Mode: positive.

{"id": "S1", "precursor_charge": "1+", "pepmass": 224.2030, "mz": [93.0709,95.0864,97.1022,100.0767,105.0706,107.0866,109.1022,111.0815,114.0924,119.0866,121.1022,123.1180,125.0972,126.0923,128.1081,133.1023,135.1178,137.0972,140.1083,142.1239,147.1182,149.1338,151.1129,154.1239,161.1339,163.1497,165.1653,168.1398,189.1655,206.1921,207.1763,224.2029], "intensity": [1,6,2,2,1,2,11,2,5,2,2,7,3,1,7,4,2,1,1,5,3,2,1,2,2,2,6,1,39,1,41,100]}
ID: A weak lead: FA 14:2 amide, C14H25NO, [M+H]+. (p = 0.75). Retention 1675 s.
Fragment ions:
  224.2029 C14H26NO+ precursor
  207.1763 C14H23O+ (NH3 lost)
  189.1655 C14H21+ (H2O + NH3 lost)
  165.1653 C12H21+ (C2H5NO lost)
  163.1497 C12H19+ (C2H7NO lost)
  161.1339 C12H17+ (C2H9NO lost)
  149.1338 C11H17+ (C3H9NO lost)
  147.1182 C11H15+ (C3H11NO lost)
  142.1239 C8H16NO+ (C6H10 lost)
  128.1081 C7H14NO+ (C7H12 lost)
  125.0972 C8H13O+ (C6H13N lost)
  123.1180 C9H15+
  121.1022 C9H13+
  119.0866 C9H11+
  114.0924 C6H12NO+
  111.0815 C7H11O+
  109.1022 C8H13+
  107.0866 C8H11+
  100.0767 C5H10NO+
  97.1022 C7H13+
  95.0864 C7H11+

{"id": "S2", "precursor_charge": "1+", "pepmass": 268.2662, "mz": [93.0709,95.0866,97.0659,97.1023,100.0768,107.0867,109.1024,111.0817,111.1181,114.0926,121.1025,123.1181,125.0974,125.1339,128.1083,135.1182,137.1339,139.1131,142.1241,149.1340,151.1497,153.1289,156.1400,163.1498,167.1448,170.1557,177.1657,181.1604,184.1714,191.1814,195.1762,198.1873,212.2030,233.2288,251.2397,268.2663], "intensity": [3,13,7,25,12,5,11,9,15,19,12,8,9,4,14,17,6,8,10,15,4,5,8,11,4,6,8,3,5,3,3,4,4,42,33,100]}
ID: Probably FA 17:1 amide, C17H33NO, as [M+H]+. (p = 0.81). Retention 1691 s.
Fragment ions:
  268.2663 C17H34NO+ precursor
  251.2397 C17H31O+ (NH3 lost)
  233.2288 C17H29+ (H2O + NH3 lost)
  212.2030 C13H26NO+ (C4H8 lost)
  198.1873 C12H24NO+ (C5H10 lost)
  195.1762 C13H23O+ (C4H11N lost)
  191.1814 C14H23+ (C3H11NO lost)
  184.1714 C11H22NO+ (C6H12 lost)
  181.1604 C12H21O+ (C5H13N lost)
  170.1557 C10H20NO+ (C7H14 lost)
  167.1448 C11H19O+
  156.1400 C9H18NO+
  153.1289 C10H17O+
  151.1497 C11H19+
  142.1241 C8H16NO+
  139.1131 C9H15O+
  137.1339 C10H17+
  135.1182 C10H15+
  128.1083 C7H14NO+
  125.1339 C9H17+
  125.0974 C8H13O+
  123.1181 C9H15+
  121.1025 C9H13+
  114.0926 C6H12NO+
  111.1181 C8H15+
  111.0817 C7H11O+
  109.1024 C8H13+
  107.0867 C8H11+
  100.0768 C5H10NO+
  97.1023 C7H13+
  97.0659 C6H9O+
  95.0866 C7H11+
  93.0709 C7H9+

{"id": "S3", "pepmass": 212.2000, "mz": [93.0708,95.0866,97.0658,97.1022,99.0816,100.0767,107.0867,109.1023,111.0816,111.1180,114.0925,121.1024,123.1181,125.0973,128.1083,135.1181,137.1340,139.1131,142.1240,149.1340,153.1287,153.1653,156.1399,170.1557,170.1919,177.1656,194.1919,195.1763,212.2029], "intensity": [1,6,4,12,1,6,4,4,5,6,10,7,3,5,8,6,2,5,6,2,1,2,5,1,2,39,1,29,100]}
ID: Likely formula C13H25NO ([M+H]+, ion C13H26NO+). (p = 0.86). Retention 1694 s.
Fragment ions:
  212.2029 C13H26NO+ precursor
  195.1763 C13H23O+ (NH3 lost)
  177.1656 C13H21+ (H2O + NH3 lost)
  170.1919 C11H24N+ (C2H2O lost)
  156.1399 C9H18NO+ (C4H8 lost)
  153.1653 C11H21+ (C2H5NO lost)
  149.1340 C11H17+ (C2H9NO lost)
  142.1240 C8H16NO+ (C5H10 lost)
  139.1131 C9H15O+ (C4H11N lost)
  137.1340 C10H17+ (C3H9NO lost)
  135.1181 C10H15+ (C3H11NO lost)
  128.1083 C7H14NO+ (C6H12 lost)
  125.0973 C8H13O+ (C5H13N lost)
  123.1181 C9H15+ (C4H11NO lost)
  114.0925 C6H12NO+ (C7H14 lost)
  111.1180 C8H15+
  111.0816 C7H11O+
  109.1023 C8H13+
  107.0867 C8H11+
  100.0767 C5H10NO+
  97.1022 C7H13+
  97.0658 C6H9O+
  95.0866 C7H11+

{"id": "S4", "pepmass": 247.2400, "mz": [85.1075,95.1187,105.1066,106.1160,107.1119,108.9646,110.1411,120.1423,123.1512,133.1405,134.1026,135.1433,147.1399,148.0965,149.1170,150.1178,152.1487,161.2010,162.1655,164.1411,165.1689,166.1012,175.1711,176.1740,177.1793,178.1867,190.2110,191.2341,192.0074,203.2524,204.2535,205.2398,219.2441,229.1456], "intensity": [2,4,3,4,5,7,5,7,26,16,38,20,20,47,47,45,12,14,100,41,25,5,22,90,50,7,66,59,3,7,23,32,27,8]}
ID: Losses from the precursor: CO to 219.2441. Fragments with one fitting formula: 147.1399 C8H19O2+. No formula scored well. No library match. Retention 1695 s.

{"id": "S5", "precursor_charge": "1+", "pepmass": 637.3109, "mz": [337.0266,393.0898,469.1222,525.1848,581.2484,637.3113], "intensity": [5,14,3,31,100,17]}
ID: Losses from the precursor: C4H8 to 581.2484. Tentative formulas, best first: C33H49O10S+ (100% of fragment height). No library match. Retention 1697 s.

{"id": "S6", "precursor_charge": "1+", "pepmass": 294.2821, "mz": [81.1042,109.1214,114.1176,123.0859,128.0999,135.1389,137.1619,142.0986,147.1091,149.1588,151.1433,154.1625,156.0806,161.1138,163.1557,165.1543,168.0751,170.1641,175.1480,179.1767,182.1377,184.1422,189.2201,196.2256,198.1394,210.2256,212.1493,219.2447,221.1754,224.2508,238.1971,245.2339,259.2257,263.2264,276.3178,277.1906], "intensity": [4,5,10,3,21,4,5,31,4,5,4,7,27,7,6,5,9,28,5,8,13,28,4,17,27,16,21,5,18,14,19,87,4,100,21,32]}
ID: Best ion formula, uncertain: C19H36NO+. Much of the strong signal is not assigned to this ion. Retention 1716 s.

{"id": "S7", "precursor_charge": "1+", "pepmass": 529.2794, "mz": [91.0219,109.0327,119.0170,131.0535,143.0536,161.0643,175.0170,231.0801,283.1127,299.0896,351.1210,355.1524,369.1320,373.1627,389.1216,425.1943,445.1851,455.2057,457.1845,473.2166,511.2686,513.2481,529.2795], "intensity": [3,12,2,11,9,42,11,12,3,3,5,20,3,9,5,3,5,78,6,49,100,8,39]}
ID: Losses from the precursor: H2O to 511.2686, C4H8 to 473.2166. Tentative formulas, best first: C27H46O6PS+ (97% of fragment height); C32H42NaO3S+ (97% of fragment height). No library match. Retention 1720 s.

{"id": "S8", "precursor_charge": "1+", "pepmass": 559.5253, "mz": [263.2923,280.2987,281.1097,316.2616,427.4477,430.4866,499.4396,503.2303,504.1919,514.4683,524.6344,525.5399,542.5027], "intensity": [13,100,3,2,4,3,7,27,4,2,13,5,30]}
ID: Best ion formula, uncertain: C36H67N2O2+. A better scan would help confirm this. Retention 1726 s.

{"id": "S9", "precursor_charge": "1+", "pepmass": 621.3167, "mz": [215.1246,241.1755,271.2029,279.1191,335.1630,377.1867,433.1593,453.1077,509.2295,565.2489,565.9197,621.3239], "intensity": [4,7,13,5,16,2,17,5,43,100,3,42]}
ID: Composition C33H51O7P2+; not identified further. A better scan would help confirm this. Retention 1726 s.

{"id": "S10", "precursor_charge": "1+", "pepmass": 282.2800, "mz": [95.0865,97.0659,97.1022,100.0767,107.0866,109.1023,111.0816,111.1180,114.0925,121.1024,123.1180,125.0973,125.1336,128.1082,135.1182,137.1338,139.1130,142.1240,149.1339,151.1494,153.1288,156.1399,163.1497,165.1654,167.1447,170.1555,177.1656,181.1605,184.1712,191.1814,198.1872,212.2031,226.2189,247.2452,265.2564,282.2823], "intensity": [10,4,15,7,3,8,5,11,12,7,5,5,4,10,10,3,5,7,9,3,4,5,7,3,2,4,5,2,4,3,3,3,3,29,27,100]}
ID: Fragments with one fitting formula: 170.1555 C10H20NO+, 167.1447 C11H19O+, 165.1654 C12H21+, 156.1399 C9H18NO+, 153.1288 C10H17O+, 151.1494 C11H19+, 142.1240 C8H16NO+, 139.1130 C9H15O+, 137.1338 C10H17+, 128.1082 C7H14NO+, 125.1336 C9H17+, 125.0973 C8H13O+, 123.1180 C9H15+, 114.0925 C6H12NO+, 111.1180 C8H15+, 111.0816 C7H11O+, 109.1023 C8H13+, 100.0767 C5H10NO+, 97.1022 C7H13+, 97.0659 C6H9O+, 95.0865 C7H11+. No formula scored well. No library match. Retention 1726 s.

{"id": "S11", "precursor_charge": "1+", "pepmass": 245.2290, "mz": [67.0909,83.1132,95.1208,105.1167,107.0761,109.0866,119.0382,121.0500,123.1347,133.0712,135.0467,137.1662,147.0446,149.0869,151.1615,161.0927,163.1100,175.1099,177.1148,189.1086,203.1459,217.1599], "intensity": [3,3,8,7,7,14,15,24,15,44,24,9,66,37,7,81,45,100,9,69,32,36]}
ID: Best ion formula, uncertain: C18H29+. A better scan would help confirm this. Much of the strong signal is not assigned to this ion. Retention 1726 s.

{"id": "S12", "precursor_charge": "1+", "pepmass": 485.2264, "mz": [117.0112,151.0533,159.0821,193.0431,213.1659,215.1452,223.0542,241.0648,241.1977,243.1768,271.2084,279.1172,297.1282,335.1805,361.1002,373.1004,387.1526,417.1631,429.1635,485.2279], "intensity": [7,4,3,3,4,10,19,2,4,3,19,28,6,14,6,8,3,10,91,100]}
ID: Losses from the precursor: C4H8 to 429.1635, C5H8 to 417.1631. Tentative formulas, best first: C24H39O6P2+ (100% of fragment height). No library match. Retention 1728 s.

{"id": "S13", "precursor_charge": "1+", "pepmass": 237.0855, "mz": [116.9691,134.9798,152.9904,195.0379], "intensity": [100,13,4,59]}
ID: Reads as calcium adduct ion (CaC8H21O3S+). (p = 0.93). Retention 1732 s.

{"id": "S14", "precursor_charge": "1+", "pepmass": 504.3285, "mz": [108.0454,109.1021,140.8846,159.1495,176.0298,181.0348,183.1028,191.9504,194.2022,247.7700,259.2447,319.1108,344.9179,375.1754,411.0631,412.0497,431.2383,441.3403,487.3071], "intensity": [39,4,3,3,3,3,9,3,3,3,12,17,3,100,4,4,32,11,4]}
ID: Best ion formula, uncertain: C29H47NO4P+. (p = 0.80). Retention 1733 s.
Fragment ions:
  431.2383 C25H36O4P+ (C4H11N lost)
  375.1754 C21H28O4P+
  259.2447 C19H31+
  109.1021 C8H13+

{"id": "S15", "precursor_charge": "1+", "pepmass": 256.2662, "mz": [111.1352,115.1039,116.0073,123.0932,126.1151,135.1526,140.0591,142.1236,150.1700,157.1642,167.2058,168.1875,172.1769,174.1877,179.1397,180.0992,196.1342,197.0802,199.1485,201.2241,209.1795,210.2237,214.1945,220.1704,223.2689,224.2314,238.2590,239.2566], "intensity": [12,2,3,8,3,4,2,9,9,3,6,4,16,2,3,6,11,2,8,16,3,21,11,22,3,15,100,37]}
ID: Best ion formula, uncertain: C16H34NO+. Retention 1738 s.

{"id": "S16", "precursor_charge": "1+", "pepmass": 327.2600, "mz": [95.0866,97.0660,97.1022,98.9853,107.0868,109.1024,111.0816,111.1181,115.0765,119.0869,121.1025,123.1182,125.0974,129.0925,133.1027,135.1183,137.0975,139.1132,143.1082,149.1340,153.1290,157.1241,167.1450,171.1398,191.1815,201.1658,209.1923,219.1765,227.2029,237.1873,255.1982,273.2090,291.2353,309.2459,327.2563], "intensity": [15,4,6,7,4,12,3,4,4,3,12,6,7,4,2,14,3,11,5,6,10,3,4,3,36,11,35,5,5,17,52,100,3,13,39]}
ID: Fragments with one fitting formula: 125.0974 C8H13O+, 123.1182 C9H15+, 121.1025 C9H13+, 109.1024 C8H13+, 97.1022 C7H13+, 95.0866 C7H11+. No formula scored well. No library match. Retention 1745 s.

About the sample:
Species: Mus musculus
Mass spectrometer: LTQ Orbitrap Velos
Preparation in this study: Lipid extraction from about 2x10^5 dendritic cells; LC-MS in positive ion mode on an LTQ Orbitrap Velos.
Time: 12 h
Method: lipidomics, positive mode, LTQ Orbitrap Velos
Material: dendritic cells
Treatment: mock inoculum
Project: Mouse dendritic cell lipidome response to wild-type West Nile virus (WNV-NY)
